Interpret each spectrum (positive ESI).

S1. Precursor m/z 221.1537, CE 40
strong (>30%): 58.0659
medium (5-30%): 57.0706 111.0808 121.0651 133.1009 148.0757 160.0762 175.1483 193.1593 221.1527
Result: Tentative composition C14H21O2+. The spectrum may be mixed. It comes off at 25 s.

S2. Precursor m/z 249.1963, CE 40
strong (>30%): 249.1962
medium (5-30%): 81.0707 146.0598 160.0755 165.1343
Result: Tentative composition C15H25N2O+. This scan alone may not settle the call. The spectrum may be mixed. It comes off at 18 s.

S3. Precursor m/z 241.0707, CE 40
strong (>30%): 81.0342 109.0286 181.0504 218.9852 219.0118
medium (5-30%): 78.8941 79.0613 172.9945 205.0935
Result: Tentative composition C11H13O6+. The spectrum may be mixed. It comes off at 19 s.

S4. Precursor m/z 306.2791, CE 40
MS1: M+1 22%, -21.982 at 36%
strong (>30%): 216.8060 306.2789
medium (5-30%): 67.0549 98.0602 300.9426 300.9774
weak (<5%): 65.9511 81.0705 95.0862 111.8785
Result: Tentative composition C20H36NO+. It comes off at 25 s.

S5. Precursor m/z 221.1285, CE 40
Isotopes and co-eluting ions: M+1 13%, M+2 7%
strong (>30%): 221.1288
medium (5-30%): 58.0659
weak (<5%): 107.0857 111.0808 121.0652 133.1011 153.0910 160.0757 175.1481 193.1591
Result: Ion C12H17N2O2+, likely [M+H]+ of C12H16N2O2; structure open. It comes off at 24 s.
Peak assignments: 58.0659: C3H8N+ | 107.0857: C8H11+ | 111.0808: C7H11O+ | 121.0652: C8H9O+ | 133.1011: C10H13+ loss of C2H4N2O2 | 153.0910: C9H13O2+ loss of C3H4N2 | 160.0757: C10H10NO+ loss of C2H7NO | 221.1288: C12H17N2O2+ (precursor)
Possible structures for C12H16N2O2 [M+H]+ (probability): 43% O=c1cccc2n1CC1CC2CN(CO)C1 | 4% C[N+]1([O-])CC2CC(C1)c1cccc(=O)n1C2 | 53% other

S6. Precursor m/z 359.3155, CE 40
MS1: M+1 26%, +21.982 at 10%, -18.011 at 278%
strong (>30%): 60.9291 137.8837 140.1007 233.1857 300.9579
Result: Tentative composition C21H43O4+. Much of the strong signal is not assigned to this ion. It comes off at 19 s.

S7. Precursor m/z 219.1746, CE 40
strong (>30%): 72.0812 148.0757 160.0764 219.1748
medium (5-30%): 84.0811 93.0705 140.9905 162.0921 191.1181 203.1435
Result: Low-mass fragments fit 93.0705 C7H9+. No formula scored well. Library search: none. The spectrum may be mixed. It comes off at 17 s.

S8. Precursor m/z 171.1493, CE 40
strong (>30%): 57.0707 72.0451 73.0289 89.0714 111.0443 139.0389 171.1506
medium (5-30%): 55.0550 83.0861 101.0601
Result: Tentative composition C9H19N2O+. The spectrum may be mixed. It comes off at 25 s.

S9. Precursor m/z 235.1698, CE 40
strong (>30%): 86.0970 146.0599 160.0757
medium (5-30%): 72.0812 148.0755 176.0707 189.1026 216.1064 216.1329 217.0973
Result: Low-mass fragments fit 86.0970 C5H12N+, 72.0812 C4H10N+. No formula scored well. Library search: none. The spectrum may be mixed. It comes off at 18 s.

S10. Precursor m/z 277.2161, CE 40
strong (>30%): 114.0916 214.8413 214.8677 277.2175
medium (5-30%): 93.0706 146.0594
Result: Tentative composition C18H29O2+. The spectrum may be mixed. It comes off at 17 s.

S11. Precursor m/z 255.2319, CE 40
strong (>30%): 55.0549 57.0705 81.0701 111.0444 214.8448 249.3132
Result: Tentative composition C16H31O2+. The spectrum may be mixed. It comes off at 18 s.
Peak assignments: 55.0549: C4H7+ | 57.0705: C4H9+ | 81.0701: C6H9+
Possible structures for C16H30O2 [M+H]+ (probability): 27% 7Z-Tetradecenyl acetate, CCCCCCC=CCCCCCCOC(C)=O | 11% 9E-Tetradecenyl acetate, CCCCC=CCCCCCCCCOC(C)=O | 6% 5Z-Tetradecenyl acetate, CCCCCCCCC=CCCCCOC(C)=O | 4% 8Z-Tetradecenyl acetate, CCCCCC=CCCCCCCCOC(C)=O | 52% other

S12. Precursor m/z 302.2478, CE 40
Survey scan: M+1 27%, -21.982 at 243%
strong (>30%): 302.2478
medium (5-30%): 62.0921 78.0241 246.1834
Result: Composition C20H32NO+; not identified further. This scan alone may not settle the call. It comes off at 17 s.

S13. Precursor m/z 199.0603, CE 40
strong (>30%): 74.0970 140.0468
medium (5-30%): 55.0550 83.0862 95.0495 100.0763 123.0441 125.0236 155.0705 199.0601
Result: [M+H]+ of C9H10O5, probably Syringic acid, COc1cc(C(=O)O)cc(OC)c1O. Likely class: Benzene and substituted derivatives. The spectrum may be mixed. It comes off at 25 s.
Peak assignments: 55.0550: C4H7+ | 83.0862: C6H11+ | 95.0495: C6H7O+ | 123.0441: C7H7O2+ loss of C2H4O3 | 125.0236: C6H5O3+ loss of C3H6O2 | 140.0468: C7H8O3+• | 155.0705: C8H11O3+ loss of CO2 | 199.0601: C9H11O5+ (precursor)
Possible structures for C9H10O5 [M+H]+ (probability): 76% Syringic acid, COc1cc(C(=O)O)cc(OC)c1O | 5% 3-Hydroxy-4,5-dimethoxybenzoic acid, COc1cc(C(=O)O)cc(O)c1OC | 19% other

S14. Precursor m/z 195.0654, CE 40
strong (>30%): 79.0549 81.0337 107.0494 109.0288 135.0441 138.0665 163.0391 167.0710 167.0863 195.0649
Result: Composition C10H11O4+; not identified further. The spectrum may be mixed. It comes off at 20 s.
Peak assignments: 79.0549: C6H7+ | 81.0337: C5H5O+ | 107.0494: C7H7O+ loss of C3H4O3 | 109.0288: C6H5O2+ loss of C4H6O2 | 135.0441: C8H7O2+ loss of C2H4O2 | 163.0391: C9H7O3+ loss of CH4O | 167.0710: C9H11O3+ loss of CO | 195.0649: C10H11O4+ (precursor)

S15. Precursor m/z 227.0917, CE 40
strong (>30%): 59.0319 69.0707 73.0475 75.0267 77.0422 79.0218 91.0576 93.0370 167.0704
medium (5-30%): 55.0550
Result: Tentative composition C11H15O5+. Another ion of the same compound would help confirm this. Much of the strong signal is not assigned to this ion. The spectrum may be mixed. It comes off at 20 s.

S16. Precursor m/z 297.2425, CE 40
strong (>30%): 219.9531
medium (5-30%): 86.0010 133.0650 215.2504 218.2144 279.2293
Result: Tentative composition C18H33O3+. This scan alone may not settle the call. Much of the strong signal is not assigned to this ion. The spectrum may be mixed. It comes off at 20 s.

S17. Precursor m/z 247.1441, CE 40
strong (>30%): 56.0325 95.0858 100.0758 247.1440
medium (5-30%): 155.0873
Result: Tentative composition C14H19N2O2+. The spectrum may be mixed. It comes off at 22 s.
Peak assignments: 95.0858: C7H11+ | 100.0758: C5H10NO+ | 247.1440: C14H19N2O2+ (precursor)

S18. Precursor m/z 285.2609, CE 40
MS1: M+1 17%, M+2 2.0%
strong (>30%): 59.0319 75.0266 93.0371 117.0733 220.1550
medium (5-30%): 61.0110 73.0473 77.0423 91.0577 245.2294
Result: Tentative composition C18H35O2+. The selected precursor is its M+2 isotope peak. It comes off at 25 s.

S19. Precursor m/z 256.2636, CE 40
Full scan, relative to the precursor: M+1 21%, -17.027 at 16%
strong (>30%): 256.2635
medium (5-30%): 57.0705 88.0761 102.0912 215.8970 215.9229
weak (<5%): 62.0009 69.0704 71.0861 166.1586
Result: Ion C16H34NO+, likely [M+H]+ of C16H33NO; structure open. It comes off at 25 s.

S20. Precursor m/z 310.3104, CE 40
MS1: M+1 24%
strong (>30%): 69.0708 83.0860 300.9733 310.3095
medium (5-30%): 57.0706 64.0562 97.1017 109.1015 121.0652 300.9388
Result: Tentative composition C20H40NO+. It comes off at 26 s.
Peak assignments: 57.0706: C4H9+ | 69.0708: C5H9+ | 83.0860: C6H11+ | 97.1017: C7H13+ | 109.1015: C8H13+ | 310.3095: C20H40NO+ (precursor)

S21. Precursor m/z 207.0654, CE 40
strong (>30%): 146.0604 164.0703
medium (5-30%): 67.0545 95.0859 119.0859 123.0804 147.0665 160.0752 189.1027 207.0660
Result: Tentative composition C11H11O4+. This spectrum alone may not be enough to confirm it. The spectrum may be mixed. It comes off at 21 s.

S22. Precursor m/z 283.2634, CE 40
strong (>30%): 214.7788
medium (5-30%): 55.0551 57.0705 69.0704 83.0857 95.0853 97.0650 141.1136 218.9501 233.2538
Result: Tentative composition C18H35O2+. Much of the strong signal is not assigned to this ion. The spectrum may be mixed. It comes off at 18 s.

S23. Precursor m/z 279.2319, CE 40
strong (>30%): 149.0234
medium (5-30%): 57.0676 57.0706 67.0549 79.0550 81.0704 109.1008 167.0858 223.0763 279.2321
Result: Composition C18H31O2+; not identified further. The spectrum may be mixed. It comes off at 16 s.

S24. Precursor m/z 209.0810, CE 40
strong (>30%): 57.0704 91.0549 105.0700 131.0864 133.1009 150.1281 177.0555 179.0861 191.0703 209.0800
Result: Tentative composition C11H13O4+. The spectrum may be mixed. It comes off at 20 s.
Peak assignments: 57.0704: C4H9+ | 91.0549: C7H7+ | 105.0700: C8H9+ | 131.0864: C10H11+ loss of CH2O4 | 177.0555: C10H9O3+ loss of CH4O | 191.0703: C11H11O3+ loss of H2O | 209.0800: C11H13O4+ (precursor)

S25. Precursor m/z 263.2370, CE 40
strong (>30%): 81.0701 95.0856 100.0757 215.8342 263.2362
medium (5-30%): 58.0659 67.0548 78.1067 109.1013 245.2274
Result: Tentative composition C18H31O+. The spectrum may be mixed. It comes off at 26 s.

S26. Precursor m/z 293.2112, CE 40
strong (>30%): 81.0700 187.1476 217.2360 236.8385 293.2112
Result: Tentative composition C18H29O3+. The spectrum may be mixed. It comes off at 18 s.
Peak assignments: 81.0700: C6H9+ | 187.1476: C14H19+ | 293.2112: C18H29O3+ (precursor)

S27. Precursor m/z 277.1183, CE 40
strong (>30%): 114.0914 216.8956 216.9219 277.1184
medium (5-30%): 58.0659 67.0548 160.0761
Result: Tentative composition C14H17N2O4+. This scan alone may not settle the call. The spectrum may be mixed. It comes off at 22 s.

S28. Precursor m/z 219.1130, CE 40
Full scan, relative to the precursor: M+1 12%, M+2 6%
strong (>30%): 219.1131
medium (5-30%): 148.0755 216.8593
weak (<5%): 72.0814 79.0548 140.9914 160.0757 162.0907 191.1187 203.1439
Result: Tentatively N-Formylcytisine, O=CN1CC2CC(C1)c1cccc(=O)n1C2 (C12H14N2O2, [M+H]+). It comes off at 24 s.
Peak assignments: 72.0814: C4H10N+ | 79.0548: C6H7+ | 148.0755: C9H10NO+ loss of C3H5NO | 160.0757: C10H10NO+ loss of C2H5NO | 191.1187: C11H15N2O+ loss of CO | 219.1131: C12H15N2O2+ (precursor)
Possible structures for C12H14N2O2 [M+H]+ (probability): 52% N-Formylcytisine, O=CN1CC2CC(C1)c1cccc(=O)n1C2 | 4% O=CN1CC2Cc3cccc(=O)n3C(C2)C1 | 44% other

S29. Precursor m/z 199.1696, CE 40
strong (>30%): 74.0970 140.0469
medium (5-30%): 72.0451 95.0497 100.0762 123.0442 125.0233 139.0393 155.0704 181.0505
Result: Tentative composition C12H23O2+. This spectrum alone may not be enough to confirm it. Much of the strong signal is not assigned to this ion. The spectrum may be mixed. It comes off at 22 s.

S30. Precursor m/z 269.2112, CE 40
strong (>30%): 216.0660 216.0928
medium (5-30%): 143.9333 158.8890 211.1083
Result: Tentative composition C16H29O3+. Much of the strong signal is not assigned to this ion. The spectrum may be mixed. It comes off at 22 s.

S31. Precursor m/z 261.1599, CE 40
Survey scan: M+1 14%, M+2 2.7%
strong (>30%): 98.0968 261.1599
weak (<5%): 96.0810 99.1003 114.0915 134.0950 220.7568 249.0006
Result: Ion C15H21N2O2+, likely [M+H]+ of C15H20N2O2; structure open. It comes off at 24 s.
Peak assignments: 98.0968: C6H12N+ | 114.0915: C6H12NO+ | 261.1599: C15H21N2O2+ (precursor)
Possible structures for C15H20N2O2 [M+H]+ (probability): 10% Baptifoline, O=c1cccc2n1CC1CC2CN2CCC(O)CC12 | 6% O=c1cccc2n1CC1CC2CN2CCCCC12O | 84% other

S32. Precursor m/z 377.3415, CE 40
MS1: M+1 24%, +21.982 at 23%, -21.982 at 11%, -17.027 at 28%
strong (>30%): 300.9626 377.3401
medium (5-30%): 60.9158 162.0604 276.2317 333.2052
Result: Tentative composition C25H45O2+. This scan alone may not settle the call. Much of the strong signal is not assigned to this ion. It comes off at 17 s.

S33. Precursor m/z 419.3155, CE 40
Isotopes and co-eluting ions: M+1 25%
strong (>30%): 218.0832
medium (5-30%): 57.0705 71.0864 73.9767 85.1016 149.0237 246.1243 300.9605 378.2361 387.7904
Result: Tentative composition C26H43O4+. Much of the strong signal is not assigned to this ion. It comes off at 17 s.

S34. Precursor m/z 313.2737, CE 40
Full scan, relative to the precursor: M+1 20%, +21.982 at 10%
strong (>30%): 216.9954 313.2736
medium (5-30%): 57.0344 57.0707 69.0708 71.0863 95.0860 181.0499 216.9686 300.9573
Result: Composition C19H37O3+; not identified further. It comes off at 25 s.

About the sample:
Source: Triticum aestivum
Acquired on: Thermo Q Exactive HF-X Orbitrap
This injection: material: grain; method: positive polarity, C18; strain: Zhengmai 7698; extract: 80% methanol; cultivar: ZM7698; chromatography: Reversed phase; Thermo Hypersil GOLD C18 (100 x 2.1mm, 1.9um)
Project: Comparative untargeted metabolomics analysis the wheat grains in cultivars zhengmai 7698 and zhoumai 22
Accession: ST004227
